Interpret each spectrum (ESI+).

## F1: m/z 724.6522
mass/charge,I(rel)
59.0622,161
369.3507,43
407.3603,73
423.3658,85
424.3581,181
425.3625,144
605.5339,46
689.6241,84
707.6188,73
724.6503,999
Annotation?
Unknown. It comes off at 9.1 min.

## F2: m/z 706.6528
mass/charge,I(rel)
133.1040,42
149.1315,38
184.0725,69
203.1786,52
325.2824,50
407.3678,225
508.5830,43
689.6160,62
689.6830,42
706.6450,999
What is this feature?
Unknown. It comes off at 10.1 min.

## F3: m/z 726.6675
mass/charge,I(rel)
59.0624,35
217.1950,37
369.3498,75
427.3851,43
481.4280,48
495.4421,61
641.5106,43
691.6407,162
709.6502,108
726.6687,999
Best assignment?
No annotation. It comes off at 9.5 min.

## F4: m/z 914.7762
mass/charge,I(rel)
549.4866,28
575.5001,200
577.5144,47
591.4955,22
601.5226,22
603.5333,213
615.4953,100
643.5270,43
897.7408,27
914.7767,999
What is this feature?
Tentative composition C57H104NO7+. It comes off at 9.9 min.
Assigned peaks: 549.4866 = C35H65O4+ | 575.5001 = C37H67O4+ | 591.4955 = C37H67O5+ | 601.5226 = C39H69O4+ | 603.5333 = C39H71O4+ | 615.4953 = C39H67O5+ | 643.5270 = C41H71O5+ | 914.7767 = C57H104NO7+ precursor

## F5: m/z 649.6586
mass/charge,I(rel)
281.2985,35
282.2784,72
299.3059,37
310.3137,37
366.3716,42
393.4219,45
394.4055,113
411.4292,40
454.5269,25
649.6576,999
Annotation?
Candidate ion formulas, none certain: C42H85N2O2+ (score 0.29, explains 57%). It comes off at 9.2 min.

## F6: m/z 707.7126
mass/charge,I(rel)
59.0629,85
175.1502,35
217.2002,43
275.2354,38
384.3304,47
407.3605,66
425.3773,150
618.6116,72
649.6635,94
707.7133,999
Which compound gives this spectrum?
Unassigned. It comes off at 9.2 min.

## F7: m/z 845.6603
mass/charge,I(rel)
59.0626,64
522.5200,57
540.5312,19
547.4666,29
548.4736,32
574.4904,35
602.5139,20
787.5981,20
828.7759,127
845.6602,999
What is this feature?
The ion is C53H90NaO6+. This ion alone may not settle the call. It comes off at 9.8 min.

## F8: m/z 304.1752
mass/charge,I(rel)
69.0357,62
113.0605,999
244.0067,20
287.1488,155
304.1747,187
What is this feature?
[M+NH4]+ of C14H22O6; a weak lead is C=C(C)C(=O)OCCOCCOCCOC(=O)C(=C)C or something close to it. Likely class: Carboxylic acids and derivatives. Confidence 0.52. It comes off at 9.0 min.
Candidates for C14H22O6 [M+NH4]+, with the chance of each: 0.47 C=C(C)C(=O)OCCOCCOCCOC(=O)C(=C)C | 0.53 other
Assigned peaks: 113.0605 = C6H9O2+ loss of C8H17NO4 | 287.1488 = C14H23O6+ loss of NH3 | 304.1747 = C14H26NO6+ precursor

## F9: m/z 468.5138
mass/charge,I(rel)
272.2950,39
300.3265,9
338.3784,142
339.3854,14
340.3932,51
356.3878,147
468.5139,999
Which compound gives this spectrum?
Ion C31H66NO+, likely [M]+ of C31H66NO; structure open. Likely class: Organonitrogen compounds. Confidence 0.74. It comes off at 10.1 min.
Assigned peaks: 272.2950 = C17H38NO+ loss of C14H28 | 300.3265 = C19H42NO+ loss of C12H24 | 338.3784 = C23H48N+ loss of C8H18O | 340.3932 = C23H50N+ loss of C8H16O | 356.3878 = C23H50NO+ loss of C8H16 | 468.5139 = C31H66NO+ precursor

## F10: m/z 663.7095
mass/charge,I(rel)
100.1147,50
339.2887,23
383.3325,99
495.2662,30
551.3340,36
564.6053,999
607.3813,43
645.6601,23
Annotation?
Candidate ion formulas, none certain: C44H91N2O+ (score 0.09, explains 38%). It comes off at 9.3 min.

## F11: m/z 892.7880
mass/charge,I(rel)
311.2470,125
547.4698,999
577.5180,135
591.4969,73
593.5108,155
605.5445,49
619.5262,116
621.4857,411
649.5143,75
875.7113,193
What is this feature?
Tentative composition C55H106NO7+. It comes off at 9.9 min.
Assigned peaks: 547.4698 = C35H63O4+ | 577.5180 = C37H69O4+ | 591.4969 = C37H67O5+ | 593.5108 = C37H69O5+ | 619.5262 = C39H71O5+

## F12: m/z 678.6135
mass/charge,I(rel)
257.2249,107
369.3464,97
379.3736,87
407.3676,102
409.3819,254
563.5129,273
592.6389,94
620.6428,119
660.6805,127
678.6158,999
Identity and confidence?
Unknown. It comes off at 9.8 min.

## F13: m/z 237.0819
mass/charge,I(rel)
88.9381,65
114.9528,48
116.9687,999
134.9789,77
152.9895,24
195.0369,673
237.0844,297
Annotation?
Likely calcium adduct ion: CaC8H21O3S+. Confidence 0.93. It comes off at 9.8 min.

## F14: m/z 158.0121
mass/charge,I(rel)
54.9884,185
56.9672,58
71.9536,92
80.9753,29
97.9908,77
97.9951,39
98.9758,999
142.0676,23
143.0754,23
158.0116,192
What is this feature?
Likely inorganic or metal-containing ion. Confidence 0.80. It comes off at 9.1 min.

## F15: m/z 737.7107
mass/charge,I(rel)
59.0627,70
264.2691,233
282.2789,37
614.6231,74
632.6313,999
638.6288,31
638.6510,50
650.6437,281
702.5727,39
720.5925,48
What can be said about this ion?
Candidate ion formulas, none certain: C46H93N2O4+ (score 0.42, explains 60%). It comes off at 9.0 min.

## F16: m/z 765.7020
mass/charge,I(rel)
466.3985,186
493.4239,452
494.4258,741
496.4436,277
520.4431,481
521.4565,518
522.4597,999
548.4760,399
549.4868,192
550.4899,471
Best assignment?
Tentative composition C47H93N2O5+. This ion alone may not settle the call. It comes off at 9.7 min.

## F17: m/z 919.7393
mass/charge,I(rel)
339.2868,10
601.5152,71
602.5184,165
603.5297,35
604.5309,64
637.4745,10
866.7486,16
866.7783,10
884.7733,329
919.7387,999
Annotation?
Tentative composition C57H100NaO7+. This ion alone may not settle the call. It comes off at 9.5 min.

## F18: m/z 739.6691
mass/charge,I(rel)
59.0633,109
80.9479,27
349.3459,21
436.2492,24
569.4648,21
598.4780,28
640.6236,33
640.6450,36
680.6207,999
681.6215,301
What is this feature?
Candidate ion formulas, none certain: C48H87N2O3+ (score 0.28, explains 66%). It comes off at 9.3 min.

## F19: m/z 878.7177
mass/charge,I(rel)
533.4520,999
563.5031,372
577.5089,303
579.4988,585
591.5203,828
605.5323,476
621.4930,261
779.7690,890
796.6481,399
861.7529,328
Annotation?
The ion is C56H96NO6+. Likely class: Glycerolipids. Confidence 0.96. It comes off at 9.8 min.
Assigned peaks: 563.5031 = C36H67O4+ | 577.5089 = C36H67NO4+• | 579.4988 = C36H67O5+ | 591.5203 = C37H69NO4+• | 605.5323 = C42H69O2+ | 621.4930 = C37H67NO6+• | 796.6481 = C50H86NO6+ loss of C6H10

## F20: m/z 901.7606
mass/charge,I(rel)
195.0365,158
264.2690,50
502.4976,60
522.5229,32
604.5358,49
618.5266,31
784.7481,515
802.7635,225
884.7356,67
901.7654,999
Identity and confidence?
Tentative composition C55H101N2O7+. This ion alone may not settle the call. It comes off at 9.6 min.

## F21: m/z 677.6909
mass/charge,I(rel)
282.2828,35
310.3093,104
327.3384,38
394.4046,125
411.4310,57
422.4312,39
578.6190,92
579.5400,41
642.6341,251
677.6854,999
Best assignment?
Candidate ion formulas, none certain: C44H89N2O2+ (score 0.17, explains 34%). It comes off at 9.5 min.

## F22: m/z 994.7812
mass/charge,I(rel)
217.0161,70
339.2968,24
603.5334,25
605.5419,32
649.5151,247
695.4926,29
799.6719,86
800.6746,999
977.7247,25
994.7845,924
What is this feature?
The ion is C65H104NO6+. Likely class: Glycerolipids. A better scan would help confirm this. Confidence 0.97. It comes off at 10.1 min.
Assigned peaks: 649.5151 = C43H69O4+ | 799.6719 = C58H87O+ loss of C7H17NO5 | 994.7845 = C65H104NO6+ precursor

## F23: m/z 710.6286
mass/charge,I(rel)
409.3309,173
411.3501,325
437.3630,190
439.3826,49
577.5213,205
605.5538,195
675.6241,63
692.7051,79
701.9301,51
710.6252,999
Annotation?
The ion is C43H84NO6+. Likely class: Glycerolipids. Confidence 1.00. It comes off at 9.3 min.
Assigned peaks: 409.3309 = C25H45O4+ | 437.3630 = C27H49O4+ | 577.5213 = C37H69O4+ loss of C6H15NO2 | 710.6252 = C43H84NO6+ precursor

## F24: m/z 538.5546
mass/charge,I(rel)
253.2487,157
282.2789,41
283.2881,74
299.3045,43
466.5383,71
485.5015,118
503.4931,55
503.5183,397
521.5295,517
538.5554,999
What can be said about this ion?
Tentative composition C35H72NO2+. Confidence 0.89. It comes off at 9.5 min.
Assigned peaks: 282.2789 = C18H36NO+ | 503.5183 = C35H67O+ loss of H2O + NH3 | 521.5295 = C35H69O2+ loss of NH3 | 538.5554 = C35H72NO2+ precursor

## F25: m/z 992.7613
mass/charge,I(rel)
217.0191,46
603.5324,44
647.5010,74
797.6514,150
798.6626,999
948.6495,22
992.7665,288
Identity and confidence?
Tentative composition C65H102NO6+. Confidence 0.81. It comes off at 9.9 min.
Assigned peaks: 603.5324 = C39H71O4+ | 647.5010 = C43H67O4+ | 798.6626 = C50H88NO6+ loss of C15H14 | 992.7665 = C65H102NO6+ precursor

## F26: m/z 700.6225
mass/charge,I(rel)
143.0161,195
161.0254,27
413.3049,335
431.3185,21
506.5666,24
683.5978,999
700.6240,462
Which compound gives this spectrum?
[M+NH4]+ of C42H82O4S; a weak lead is octadecyl 3-(3-octadecoxy-3-oxopropyl)sulfanylpropanoate, CCCCCCCCCCCCCCCCCCOC(=O)CCSCCC(=O)OCCCCCCCCCCCCCCCCCC or something close to it. Confidence 0.52. It comes off at 10.0 min.
Candidates for C42H82O4S [M+NH4]+, with the chance of each: 0.52 octadecyl 3-(3-octadecoxy-3-oxopropyl)sulfanylpropanoate, CCCCCCCCCCCCCCCCCCOC(=O)CCSCCC(=O)OCCCCCCCCCCCCCCCCCC | 0.11 CC(C)CCCCCCCCCCCCCCCOC(=O)CCSCCC(=O)OCCCCCCCCCCCCCCCC(C)C | 0.37 other
Assigned peaks: 143.0161 = C6H7O2S+ | 683.5978 = C42H83O4S+ loss of NH3 | 700.6240 = C42H86NO4S+ precursor

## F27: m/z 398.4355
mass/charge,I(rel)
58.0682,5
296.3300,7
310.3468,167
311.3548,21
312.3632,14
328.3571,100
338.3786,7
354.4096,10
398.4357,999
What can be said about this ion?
Tentative composition C26H56NO+. A better scan would help confirm this. Confidence 0.78. It comes off at 9.0 min.
Assigned peaks: 310.3468 = C21H44N+ loss of C5H12O | 312.3632 = C21H46N+ loss of C5H10O | 328.3571 = C21H46NO+ loss of C5H10 | 338.3786 = C23H48N+ loss of C3H8O | 354.4096 = C24H52N+ loss of C2H4O | 398.4357 = C26H56NO+ precursor

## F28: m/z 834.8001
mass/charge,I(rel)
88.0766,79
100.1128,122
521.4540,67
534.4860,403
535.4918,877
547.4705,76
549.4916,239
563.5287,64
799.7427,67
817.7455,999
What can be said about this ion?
Low-mass fragments fit 100.1128 C6H14N+, 88.0766 C4H10NO+. It comes off at 9.6 min.

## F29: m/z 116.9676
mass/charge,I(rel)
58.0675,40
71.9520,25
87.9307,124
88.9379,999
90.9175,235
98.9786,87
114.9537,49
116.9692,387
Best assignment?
Likely inorganic or metal-containing ion. Confidence 0.80. It comes off at 9.2 min.

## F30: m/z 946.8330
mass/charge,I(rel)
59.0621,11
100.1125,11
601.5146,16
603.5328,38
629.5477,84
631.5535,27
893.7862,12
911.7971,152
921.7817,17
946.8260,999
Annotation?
Precursor loses H2O + NH3 to 911.7971. Low-mass fragments fit 100.1125 C6H14N+. It comes off at 9.7 min.

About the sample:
Species: Homo sapiens
Strain: Huh-7
Material: cultured liver cells
Method: positive mode QTOF
Dataset: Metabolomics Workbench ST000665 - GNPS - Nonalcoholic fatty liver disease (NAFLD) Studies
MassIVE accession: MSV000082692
